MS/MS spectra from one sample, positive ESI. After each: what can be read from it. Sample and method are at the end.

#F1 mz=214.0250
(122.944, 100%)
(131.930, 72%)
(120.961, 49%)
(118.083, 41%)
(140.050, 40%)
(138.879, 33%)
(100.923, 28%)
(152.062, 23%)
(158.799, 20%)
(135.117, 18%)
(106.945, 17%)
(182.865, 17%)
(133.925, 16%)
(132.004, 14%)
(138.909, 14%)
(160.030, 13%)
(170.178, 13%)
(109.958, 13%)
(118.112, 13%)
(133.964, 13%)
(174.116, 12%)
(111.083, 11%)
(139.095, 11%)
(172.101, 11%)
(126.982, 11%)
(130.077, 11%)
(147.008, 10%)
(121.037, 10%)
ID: No formula scored well. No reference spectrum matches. Retention time: 39.2 min.

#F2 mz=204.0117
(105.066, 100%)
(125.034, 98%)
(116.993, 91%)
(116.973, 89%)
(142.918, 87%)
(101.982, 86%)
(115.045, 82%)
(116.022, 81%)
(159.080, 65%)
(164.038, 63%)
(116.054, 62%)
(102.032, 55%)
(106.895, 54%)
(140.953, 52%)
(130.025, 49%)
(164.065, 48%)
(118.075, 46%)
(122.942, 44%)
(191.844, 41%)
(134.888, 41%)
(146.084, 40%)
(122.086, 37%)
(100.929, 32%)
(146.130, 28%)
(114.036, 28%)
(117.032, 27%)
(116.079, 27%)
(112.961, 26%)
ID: No formula scored well. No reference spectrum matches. Retention time: 38.9 min.

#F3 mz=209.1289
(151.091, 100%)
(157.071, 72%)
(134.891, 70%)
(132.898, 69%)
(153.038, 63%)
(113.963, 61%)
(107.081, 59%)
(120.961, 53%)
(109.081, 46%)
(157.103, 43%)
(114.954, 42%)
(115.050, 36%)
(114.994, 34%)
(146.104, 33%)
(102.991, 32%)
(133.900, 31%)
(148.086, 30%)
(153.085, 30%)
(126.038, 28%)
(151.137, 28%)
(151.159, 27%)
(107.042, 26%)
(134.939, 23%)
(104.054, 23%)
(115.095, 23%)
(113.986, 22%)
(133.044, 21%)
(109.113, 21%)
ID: Low-mass fragments fit 115.050 C4H7N2O2+. No formula scored well. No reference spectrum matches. Retention time: 39.1 min.

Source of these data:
Listed for the study as a whole: rat, mouse
MS platform: 6530 QTOF/MS
Preparation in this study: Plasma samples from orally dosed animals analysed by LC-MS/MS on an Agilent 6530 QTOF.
Material: plasma
Data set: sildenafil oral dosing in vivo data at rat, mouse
